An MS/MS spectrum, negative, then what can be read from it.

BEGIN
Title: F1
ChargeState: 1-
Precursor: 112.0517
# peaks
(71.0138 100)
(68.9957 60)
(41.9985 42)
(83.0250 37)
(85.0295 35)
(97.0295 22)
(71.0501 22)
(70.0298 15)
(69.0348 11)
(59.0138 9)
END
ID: Tentative composition C4H6N3O-. Retention time: 4.3 min. CE 30.

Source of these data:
Instrument: Thermo Orbitrap Exploris 120
Preparation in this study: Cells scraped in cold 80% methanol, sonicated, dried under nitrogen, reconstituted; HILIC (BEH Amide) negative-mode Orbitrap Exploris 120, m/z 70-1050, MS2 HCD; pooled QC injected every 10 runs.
Run details: run type: pooled QC; material: Tumor cells; chromatography: HILIC; ACQUITY UPLC BEH Amide (150 x 2.1 mm, 1.7 μm)
Data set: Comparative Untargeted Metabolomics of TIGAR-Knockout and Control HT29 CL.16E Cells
